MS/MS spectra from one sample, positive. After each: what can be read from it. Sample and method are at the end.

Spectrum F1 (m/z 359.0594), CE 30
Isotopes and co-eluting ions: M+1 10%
MZ 185.0424 INT 361 C6H10NaO5+ (loss of C6H6O6), MZ 317.1310 INT 101, MZ 359.0593 INT 10000 C12H16NaO11+ (precursor)
What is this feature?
Ion C12H16NaO11+, likely [M+Na]+ of C12H16O11; structure open. This ion alone may not settle the call. Retention 5.3 min.

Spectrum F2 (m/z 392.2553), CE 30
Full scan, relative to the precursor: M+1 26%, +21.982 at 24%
MZ 69.0702 INT 104, MZ 86.0966 INT 9053 C5H12N+, MZ 120.0811 INT 8965 C8H10N+, MZ 132.1024 INT 177, MZ 149.0235 INT 202, MZ 233.1443 INT 100, MZ 233.1654 INT 10000 C14H21N2O+ (loss of C7H13NO3), MZ 245.1872 INT 652 C12H25N2O3+ (loss of C9H9NO), MZ 261.1602 INT 2930 C15H21N2O2+ (loss of C6H13NO2)
Identity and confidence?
[M+H]+ of C21H33N3O4; a weak lead is Phe-Leu-Ile, CCC(C)C(NC(=O)C(CC(C)C)NC(=O)C(N)Cc1ccccc1)C(=O)O or something close to it. Retention 5.3 min.

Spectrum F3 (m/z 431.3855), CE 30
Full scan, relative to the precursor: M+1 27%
MZ 95.0856 INT 10000 C7H11+, MZ 97.1012 INT 7192 C7H13+, MZ 176.1956 INT 7671, MZ 228.1970 INT 7666 C13H26NO2+, MZ 335.8796 INT 6777
Identity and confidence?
Ion formula probably C24H51N2O4+. Retention 5.3 min.

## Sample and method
Source: Homo sapiens
Acquired on: Thermo Q Exactive Plus Orbitrap
Run details: material: jejunum lumen supernatant; method: HILIC, positive mode; time: time point 1; factor: Time point 1
Title: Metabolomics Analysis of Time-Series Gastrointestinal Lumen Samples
